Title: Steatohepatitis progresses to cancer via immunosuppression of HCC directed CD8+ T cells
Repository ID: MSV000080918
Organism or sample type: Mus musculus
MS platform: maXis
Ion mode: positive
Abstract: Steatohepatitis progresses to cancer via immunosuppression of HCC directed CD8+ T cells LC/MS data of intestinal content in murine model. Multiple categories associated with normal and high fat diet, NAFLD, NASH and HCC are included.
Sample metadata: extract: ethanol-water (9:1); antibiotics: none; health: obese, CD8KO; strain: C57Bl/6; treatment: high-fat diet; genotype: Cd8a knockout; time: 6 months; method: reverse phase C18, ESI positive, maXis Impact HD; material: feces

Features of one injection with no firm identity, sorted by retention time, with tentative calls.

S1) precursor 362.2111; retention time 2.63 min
1) 86.0968	28 = C5H12N+
2) 116.0708	64 = C5H10NO2+
3) 120.0818	100 = C8H10N+
4) 185.1664	21 = C10H21N2O+ (loss of C9H7NO3)
5) 201.1383	21 = C13H17N2+ (loss of C6H11NO4)
6) 213.1275	23 = C15H17O+ (loss of C4H11N3O3)
7) 213.1621	41 = C11H21N2O2+ (loss of C8H7NO2)
8) 221.1308	23 = C12H17N2O2+ (loss of C7H11NO2)
9) 229.1571	21 = C11H21N2O3+ (loss of C8H7NO)
10) 245.1320	35 = C14H17N2O2+ (loss of C5H11NO2)
11) 247.1443	50 = C14H19N2O2+ (loss of C5H9NO2)
12) 263.1425	59
13) 360.1958	72
14) 362.2126	90 = precursor
-> Likely formula C19H27N3O4 ([M+H]+, ion C19H28N3O4+). A better scan would help confirm this. (p = 0.86)

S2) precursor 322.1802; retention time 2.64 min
1) 86.0957	30 = C5H12N+
2) 99.0809	38 = C6H11O+
3) 116.0703	43 = C5H10NO2+
4) 120.0815	61 = C8H10N+
5) 121.0824	25
6) 122.0602	36 = C7H8NO+
7) 123.0795	52
8) 166.0869	24 = C9H12NO2+ (loss of C7H12N2O2)
9) 177.1037	22 = C10H13N2O+ (loss of C6H11NO3)
10) 208.0589	23
11) 221.1567	63 = C14H21O2+ (loss of C2H3N3O2)
12) 239.1711	35
13) 320.1656	26
14) 322.1810	100 = precursor
-> Likely formula C16H23N3O4 ([M+H]+, ion C16H24N3O4+). A better scan would help confirm this. (p = 0.72)

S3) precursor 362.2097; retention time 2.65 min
1) 86.0970	13 = C5H12N+
2) 116.0711	43 = C5H10NO2+
3) 120.0820	90 = C8H10N+
4) 185.1658	15 = C10H21N2O+ (loss of C9H7NO3)
5) 213.1638	13 = C16H21+ (loss of C3H7N3O4)
6) 217.1368	12 = C13H17N2O+ (loss of C6H11NO3)
7) 219.1482	12
8) 221.1303	13 = C12H17N2O2+ (loss of C7H11NO2)
9) 229.1530	18
10) 230.1166	12
11) 247.1462	72 = C14H19N2O2+ (loss of C5H9NO2)
12) 263.1407	56 = C14H19N2O3+ (loss of C5H9NO)
13) 360.1945	54
14) 362.2083	100 = precursor
-> [M+H]+ of C19H27N3O4; a weak lead is Val-Phe-Pro, CC(C)C(N)C(=O)NC(Cc1ccccc1)C(=O)N1CCCC1C(=O)O or something close to it. Class: Carboxylic acids and derivatives. (p = 0.51)

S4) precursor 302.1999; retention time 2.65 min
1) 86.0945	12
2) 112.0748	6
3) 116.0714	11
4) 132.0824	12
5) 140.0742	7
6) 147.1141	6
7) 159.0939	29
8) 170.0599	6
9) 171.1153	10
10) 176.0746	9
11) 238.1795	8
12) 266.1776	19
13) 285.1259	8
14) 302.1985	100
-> Neutral losses: 2 H2O to 266.1776. By mass alone: 116.0714 C5H10NO2+.

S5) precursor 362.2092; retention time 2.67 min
1) 86.0969	18 = C5H12N+
2) 116.0715	78 = C5H10NO2+
3) 120.0816	84 = C8H10N+
4) 201.1439	15
5) 213.1272	11
6) 213.1599	11 = C11H21N2O2+ (loss of C8H7NO2)
7) 229.1549	17 = C11H21N2O3+ (loss of C8H7NO)
8) 230.1217	15
9) 245.1275	12 = C14H17N2O2+ (loss of C5H11NO2)
10) 247.1465	85 = C14H19N2O2+ (loss of C5H9NO2)
11) 248.1435	10 = C18H18N+ (loss of CH10N2O4)
12) 263.1427	40
13) 360.1941	31
14) 362.2086	100 = precursor
-> [M+H]+ of C19H27N3O4; a weak lead is Val-Phe-Pro, CC(C)C(N)C(=O)NC(Cc1ccccc1)C(=O)N1CCCC1C(=O)O or something close to it. Class: Carboxylic acids and derivatives. (p = 0.51)

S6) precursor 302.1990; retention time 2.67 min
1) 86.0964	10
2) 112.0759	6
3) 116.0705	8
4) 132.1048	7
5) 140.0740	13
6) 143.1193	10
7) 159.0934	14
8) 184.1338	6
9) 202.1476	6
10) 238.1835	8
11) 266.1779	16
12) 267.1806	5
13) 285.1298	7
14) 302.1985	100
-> Neutral losses: 2 H2O to 266.1779, CH2O2 + H2O to 238.1835. By mass alone: 116.0705 C5H10NO2+, 86.0964 C5H12N+. Possible markers: 86.0964 (leucine or isoleucine immonium).

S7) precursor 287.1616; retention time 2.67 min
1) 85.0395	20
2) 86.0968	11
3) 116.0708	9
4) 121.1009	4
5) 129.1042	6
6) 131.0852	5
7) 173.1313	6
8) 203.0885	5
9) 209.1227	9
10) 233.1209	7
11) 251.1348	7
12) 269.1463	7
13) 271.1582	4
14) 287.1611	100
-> By mass alone: 129.1042 C6H13N2O+, 116.0708 C5H10NO2+, 86.0968 C5H12N+, 85.0395 C3H5N2O+. Possible markers: 86.0968 (leucine or isoleucine immonium).

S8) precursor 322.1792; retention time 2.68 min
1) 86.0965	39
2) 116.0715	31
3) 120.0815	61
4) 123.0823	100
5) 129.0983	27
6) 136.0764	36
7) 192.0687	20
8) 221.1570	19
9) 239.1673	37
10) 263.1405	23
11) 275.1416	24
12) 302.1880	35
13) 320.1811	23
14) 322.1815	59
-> By mass alone: 123.0823 C8H11O+, 120.0815 C8H10N+, 116.0715 C5H10NO2+, 86.0965 C5H12N+. Possible markers: 120.0815 (phenylalanine immonium), 86.0965 (leucine or isoleucine immonium).

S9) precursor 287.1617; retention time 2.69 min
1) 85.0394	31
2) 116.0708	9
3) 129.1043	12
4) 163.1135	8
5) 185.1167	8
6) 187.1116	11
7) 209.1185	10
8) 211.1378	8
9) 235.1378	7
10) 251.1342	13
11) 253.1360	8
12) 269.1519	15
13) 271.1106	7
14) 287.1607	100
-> Neutral losses: H2O to 269.1519. By mass alone: 129.1043 C6H13N2O+, 116.0708 C5H10NO2+, 85.0394 C3H5N2O+.

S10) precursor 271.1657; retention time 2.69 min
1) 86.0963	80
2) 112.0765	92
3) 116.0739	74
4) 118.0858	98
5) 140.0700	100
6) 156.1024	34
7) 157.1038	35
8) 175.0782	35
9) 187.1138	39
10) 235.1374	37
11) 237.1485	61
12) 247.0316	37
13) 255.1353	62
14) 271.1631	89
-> Formula candidates: C13H23N2O4+, score 0.76. The first would be C13H22N2O4 as [M+H]+. If C13H23N2O4+: fragment formulas: 255.1353 C12H19N2O4+, 156.1024 C8H14NO2+, 140.0700 C7H10NO2+, 118.0858 C5H12NO2+, 112.0765 C6H10NO+, 86.0963 C5H12N+.

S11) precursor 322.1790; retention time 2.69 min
1) 86.0959	28 = C5H12N+
2) 110.0733	28
3) 116.0720	45 = C5H10NO2+
4) 120.0809	52 = C8H10N+
5) 123.0809	34 = C8H11O+ (loss of C8H13N3O3)
6) 129.1048	53
7) 136.0805	37
8) 139.0758	33 = C8H11O2+ (loss of C8H13N3O2)
9) 157.0983	49 = C7H13N2O2+ (loss of C9H11NO2)
10) 166.0872	43 = C9H12NO2+ (loss of C7H12N2O2)
11) 221.1561	49 = C14H21O2+ (loss of C2H3N3O2)
12) 294.1822	29 = C15H24N3O3+ (loss of CO)
13) 320.1631	46
14) 322.1760	100 = precursor
-> Best ion formula, uncertain: C16H24N3O4+. A better scan would help confirm this. (p = 0.59)

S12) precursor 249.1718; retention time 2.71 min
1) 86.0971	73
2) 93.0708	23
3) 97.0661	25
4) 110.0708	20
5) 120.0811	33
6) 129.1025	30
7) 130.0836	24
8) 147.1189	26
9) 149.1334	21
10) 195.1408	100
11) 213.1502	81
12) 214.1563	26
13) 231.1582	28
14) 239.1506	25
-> Neutral losses: 2 H2O to 213.1502, 3 H2O to 195.1408. By mass alone: 86.0971 C5H12N+. Possible markers: 86.0971 (leucine or isoleucine immonium).

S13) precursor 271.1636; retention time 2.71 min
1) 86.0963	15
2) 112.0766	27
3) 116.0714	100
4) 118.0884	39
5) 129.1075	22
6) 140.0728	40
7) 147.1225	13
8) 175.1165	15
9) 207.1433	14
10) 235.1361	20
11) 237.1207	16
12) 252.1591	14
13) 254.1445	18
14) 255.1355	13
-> By mass alone: 118.0884 C5H12NO2+, 116.0714 C5H10NO2+, 86.0963 C5H12N+. Possible markers: 86.0963 (leucine or isoleucine immonium).

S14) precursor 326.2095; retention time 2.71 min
1) 84.0790	14
2) 86.0977	26 = C5H12N+
3) 100.0748	12 = C5H10NO+
4) 116.0732	19
5) 120.0824	20 = C8H10N+
6) 171.1497	13 = C9H19N2O+ (loss of C7H9NO3)
7) 213.1633	31
8) 229.1551	100 = C11H21N2O3+ (loss of C5H7NO)
9) 230.1570	19
10) 307.1358	13
11) 311.1590	17
12) 311.1995	31
13) 324.1965	18
14) 326.2075	75 = precursor
-> Likely formula C16H27N3O4 ([M+H]+, ion C16H28N3O4+). A better scan would help confirm this. (p = 0.84).
Candidates for C16H27N3O4 [M+H]+, with the chance of each: 0.07 Pro-Pro-Ile, CCC(C)C(NC(=O)C1CCCN1C(=O)C1CCCN1)C(=O)O | 0.03 Pro-Ile-Pro, CCC(C)C(NC(=O)C1CCCN1)C(=O)N1CCCC1C(=O)O | 0.90 something else

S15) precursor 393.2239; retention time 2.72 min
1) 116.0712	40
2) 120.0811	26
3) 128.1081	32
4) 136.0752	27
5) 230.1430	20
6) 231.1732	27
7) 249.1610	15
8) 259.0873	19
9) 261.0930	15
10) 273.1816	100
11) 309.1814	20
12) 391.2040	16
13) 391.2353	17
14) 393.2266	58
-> Neutral losses: C6H10O5 to 231.1732. By mass alone: 116.0712 C5H10NO2+.

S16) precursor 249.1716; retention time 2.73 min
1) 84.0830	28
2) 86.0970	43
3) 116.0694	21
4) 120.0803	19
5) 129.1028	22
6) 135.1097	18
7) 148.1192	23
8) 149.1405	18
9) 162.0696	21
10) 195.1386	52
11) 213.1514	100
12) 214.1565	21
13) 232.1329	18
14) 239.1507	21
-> Neutral losses: 2 H2O to 213.1514, 3 H2O to 195.1386. By mass alone: 149.1405 C5H17N4O+, 86.0970 C5H12N+. Possible markers: 86.0970 (leucine or isoleucine immonium).

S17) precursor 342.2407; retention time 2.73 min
1) 86.0960	100 = C5H12N+
2) 116.0713	89 = C5H10NO2+
3) 129.1044	19 = C6H13N2O+
4) 130.0903	11
5) 199.1092	14 = C9H15N2O3+ (loss of C8H17NO)
6) 199.1828	42 = C11H23N2O+ (loss of C6H9NO3)
7) 209.1255	12
8) 227.1755	40 = C12H23N2O2+ (loss of C5H9NO2)
9) 229.1568	20 = C11H21N2O3+ (loss of C6H11NO)
10) 261.1434	12
11) 262.2433	11
12) 340.1233	11
13) 340.2205	14
14) 342.2383	30 = precursor
-> Likely formula C17H31N3O4 ([M+H]+, ion C17H32N3O4+). A better scan would help confirm this. (p = 0.86).
Candidates for C17H31N3O4 [M+H]+, with the chance of each: 0.28 diprotin A, CCC(C)C(N)C(=O)N1CCCC1C(=O)NC(C(=O)O)C(C)CC | 0.06 Leu-Pro-Ile, CCC(C)C(NC(=O)C1CCCN1C(=O)C(N)CC(C)C)C(=O)O | 0.03 Ile-Pro-Leu, CCC(C)C(N)C(=O)N1CCCC1C(=O)NC(CC(C)C)C(=O)O | 0.03 Ile-Ile-Pro, CCC(C)C(N)C(=O)NC(C(=O)N1CCCC1C(=O)O)C(C)CC | 0.60 something else

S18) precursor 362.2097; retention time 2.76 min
1) 100.0760	5 = C5H10NO+
2) 116.0716	20 = C5H10NO2+
3) 120.0816	46 = C8H10N+
4) 201.1411	7 = C13H17N2+ (loss of C6H11NO4)
5) 202.1259	3
6) 219.1494	3 = C13H19N2O+ (loss of C6H9NO3)
7) 230.1199	10 = C14H16NO2+ (loss of C5H12N2O2)
8) 247.1462	66 = C14H19N2O2+ (loss of C5H9NO2)
9) 248.1494	8
10) 263.1411	39 = C14H19N2O3+ (loss of C5H9NO)
11) 264.1442	6
12) 345.1812	5 = C19H25N2O4+ (loss of NH3)
13) 360.1929	6
14) 362.2094	100 = precursor
-> [M+H]+ of C19H27N3O4; a weak lead is Val-Phe-Pro, CC(C)C(N)C(=O)NC(Cc1ccccc1)C(=O)N1CCCC1C(=O)O or something close to it. Class: Carboxylic acids and derivatives. (p = 0.52)

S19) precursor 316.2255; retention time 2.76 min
1) 86.0956	92 = C5H12N+
2) 98.0650	10
3) 110.0716	14 = C5H8N3+
4) 116.0711	16 = C5H10NO2+
5) 120.0822	13 = C8H10N+ (loss of C7H20N2O4)
6) 129.1040	14 = C6H13N2O+ (loss of C9H17NO3)
7) 132.1031	23 = C6H14NO2+ (loss of C9H16N2O2)
8) 157.1357	100 = C8H17N2O+ (loss of C7H13NO3)
9) 185.1310	85 = C9H17N2O2+ (loss of C6H13NO2)
10) 203.1382	11 = C9H19N2O3+ (loss of C6H11NO)
11) 255.1084	10
12) 279.1593	11
13) 314.1607	13
14) 314.6712	17
-> Best ion formula, uncertain: C15H30N3O4+. A better scan would help confirm this. (p = 0.60).
Candidates for C15H29N3O4 [M+H]+, with the chance of each: 0.09 Leu-Ala-Leu, CC(C)CC(N)C(=O)NC(C)C(=O)NC(CC(C)C)C(=O)O | 0.04 Ala-Ile-Ile, CCC(C)C(NC(=O)C(NC(=O)C(C)N)C(C)CC)C(=O)O | 0.04 Ala-Leu-Leu, CC(C)CC(NC(=O)C(CC(C)C)NC(=O)C(C)N)C(=O)O | 0.03 Ile-Ala-Ile, CCC(C)C(N)C(=O)NC(C)C(=O)NC(C(=O)O)C(C)CC | 0.03 Ala-Ile-Leu, CCC(C)C(NC(=O)C(C)N)C(=O)NC(CC(C)C)C(=O)O | 0.77 something else

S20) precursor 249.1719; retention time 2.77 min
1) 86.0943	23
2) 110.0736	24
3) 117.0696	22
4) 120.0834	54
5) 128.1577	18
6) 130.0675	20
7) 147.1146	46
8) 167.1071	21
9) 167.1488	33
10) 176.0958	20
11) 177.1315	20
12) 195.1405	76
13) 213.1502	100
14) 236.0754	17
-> Best ion formula, uncertain: C12H25O5+. A better scan would help confirm this. Much of the strong signal is not assigned to this ion.

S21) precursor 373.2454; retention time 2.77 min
1) 86.0960	100 = C5H12N+
2) 110.0724	20 = C5H8N3+
3) 116.0719	34 = C5H10NO2+
4) 132.1027	42 = C6H14NO2+
5) 197.1366	19
6) 214.1568	32 = C10H20N3O2+ (loss of C7H13NO3)
7) 215.1430	21 = C15H19O+ (loss of C2H14N4O4)
8) 242.1507	59 = C11H20N3O3+ (loss of C6H13NO2)
9) 243.1435	27
10) 254.1548	22
11) 355.2358	30 = C17H31N4O4+ (loss of H2O)
12) 356.2337	19
13) 371.2407	63
14) 373.2444	46 = precursor
-> Likely formula C17H32N4O5 ([M+H]+, ion C17H33N4O5+). Class: Polypeptides. A better scan would help confirm this. (p = 0.89)

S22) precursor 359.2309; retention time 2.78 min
1) 86.0961	14 = C5H12N+
2) 116.0717	49 = C5H10NO2+
3) 120.0815	100 = C8H10N+
4) 131.0503	7 = C9H7O+
5) 200.1414	15 = C9H18N3O2+ (loss of C7H13NO3)
6) 201.1416	19 = C13H17N2+ (loss of C3H14N2O5)
7) 202.1250	8 = C13H16NO+ (loss of C3H15N3O4)
8) 228.1383	20 = C15H18NO+ (loss of CH13N3O4)
9) 230.1193	14 = C14H16NO2+ (loss of C2H15N3O3)
10) 245.1318	10 = C14H17N2O2+ (loss of C2H14N2O3)
11) 247.1467	79 = C14H19N2O2+ (loss of C2H12N2O3)
12) 263.1408	59 = C14H19N2O3+ (loss of C2H12N2O2)
13) 345.1814	8
14) 359.2316	11 = precursor
-> Best ion formula, uncertain: C16H31N4O5+. (p = 0.59)

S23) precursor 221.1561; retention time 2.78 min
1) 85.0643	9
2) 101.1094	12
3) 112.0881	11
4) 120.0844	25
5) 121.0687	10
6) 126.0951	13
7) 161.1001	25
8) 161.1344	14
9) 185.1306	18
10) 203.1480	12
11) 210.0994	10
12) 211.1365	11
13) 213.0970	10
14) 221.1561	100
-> Composition C14H21O2+; not identified further. A better scan would help confirm this.

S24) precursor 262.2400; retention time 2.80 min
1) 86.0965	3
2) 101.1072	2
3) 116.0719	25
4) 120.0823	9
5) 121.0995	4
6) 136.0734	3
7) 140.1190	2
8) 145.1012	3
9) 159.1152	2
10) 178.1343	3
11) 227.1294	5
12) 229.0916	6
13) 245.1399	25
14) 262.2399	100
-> By mass alone: 86.0965 C5H12N+.

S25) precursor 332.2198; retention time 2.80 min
1) 86.0963	72 = C5H12N+
2) 87.0985	10
3) 132.1032	17 = C6H14NO2+
4) 136.0755	10 = C8H10NO+ (loss of C7H20N2O4)
5) 171.1524	21
6) 173.1309	100 = C8H17N2O2+ (loss of C7H13NO3)
7) 175.0844	11
8) 185.1663	22 = C10H21N2O+ (loss of C5H9NO4)
9) 199.1469	24 = C10H19N2O2+ (loss of C5H11NO3)
10) 201.1252	60 = C9H17N2O3+ (loss of C6H13NO2)
11) 213.1622	17 = C11H21N2O2+ (loss of C4H9NO3)
12) 221.0977	14
13) 330.2394	11
14) 332.2206	25 = precursor
-> Best ion formula, uncertain: C15H30N3O5+. A better scan would help confirm this. (p = 0.73)

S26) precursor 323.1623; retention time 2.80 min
1) 86.0968	29 = C5H12N+
2) 99.0802	21 = C6H11O+
3) 123.0814	39 = C8H11O+
4) 124.0787	25
5) 136.0770	52 = C8H10NO+ (loss of C8H13NO4)
6) 164.0722	86 = C9H10NO2+ (loss of C7H13NO3)
7) 182.0829	100 = C9H12NO3+ (loss of C7H11NO2)
8) 183.0867	19
9) 195.1396	24 = C12H19O2+ (loss of C4H4N2O3)
10) 209.1275	21
11) 213.1511	33 = C12H21O3+ (loss of C4H2N2O2)
12) 239.1697	22
13) 321.2314	16
14) 323.1657	27 = precursor
-> Best ion formula, uncertain: C16H23N2O5+. A better scan would help confirm this. (p = 0.78)

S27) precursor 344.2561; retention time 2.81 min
1) 86.0959	67 = C5H12N+
2) 116.0722	31 = C5H10NO2+
3) 187.1462	39 = C9H19N2O2+ (loss of C8H15NO2)
4) 199.1824	66 = C11H23N2O+ (loss of C6H11NO3)
5) 215.1413	52 = C10H19N2O3+ (loss of C7H15NO)
6) 227.1761	100 = C12H23N2O2+ (loss of C5H11NO2)
7) 228.1824	17
8) 229.1558	40 = C11H21N2O3+ (loss of C6H13NO)
9) 231.1725	27 = C11H23N2O3+ (loss of C6H11NO)
10) 233.1520	17 = C10H21N2O4+ (loss of C7H13N)
11) 261.1468	11
12) 342.1708	17
13) 342.2397	28
14) 344.2558	45 = precursor
-> [M+H]+ of C17H33N3O4; a weak lead is Leu-Ile-Val, CCC(C)C(NC(=O)C(N)CC(C)C)C(=O)NC(C(=O)O)C(C)C or something close to it. (p = 0.51)

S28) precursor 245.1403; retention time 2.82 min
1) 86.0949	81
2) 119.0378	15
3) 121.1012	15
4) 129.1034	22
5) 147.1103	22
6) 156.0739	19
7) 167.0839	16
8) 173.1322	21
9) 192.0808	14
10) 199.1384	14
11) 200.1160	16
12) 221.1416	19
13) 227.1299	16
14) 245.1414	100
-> Neutral losses: H2O to 227.1299.

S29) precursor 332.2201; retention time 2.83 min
1) 86.0960	49 = C5H12N+
2) 116.0713	12 = C5H10NO2+
3) 132.0979	12
4) 171.1489	16 = C9H19N2O+ (loss of C6H11NO4)
5) 173.1300	75 = C8H17N2O2+ (loss of C7H13NO3)
6) 187.1147	14
7) 197.1531	12
8) 201.1255	100 = C9H17N2O3+ (loss of C6H13NO2)
9) 202.1273	12
10) 213.1578	14
11) 215.1674	15 = C12H23O3+ (loss of C3H7N3O2)
12) 219.1367	34 = C9H19N2O4+ (loss of C6H11NO)
13) 237.1459	12 = C9H21N2O5+ (loss of C6H9N)
14) 332.2163	42 = precursor
-> Best ion formula, uncertain: C15H30N3O5+. A better scan would help confirm this. (p = 0.76).
Candidates for C15H29N3O5 [M+H]+, with the chance of each: 0.11 Ser-Leu-Leu, CC(C)CC(NC(=O)C(CC(C)C)NC(=O)C(N)CO)C(=O)O | 0.09 Ser-Ile-Ile, CCC(C)C(NC(=O)C(NC(=O)C(N)CO)C(C)CC)C(=O)O | 0.06 Thr-Val-Ile, CCC(C)C(NC(=O)C(NC(=O)C(N)C(C)O)C(C)C)C(=O)O | 0.05 Ser-Ile-Leu, CCC(C)C(NC(=O)C(N)CO)C(=O)NC(CC(C)C)C(=O)O | 0.03 Ser-Leu-Ile, CCC(C)C(NC(=O)C(CC(C)C)NC(=O)C(N)CO)C(=O)O | 0.66 something else
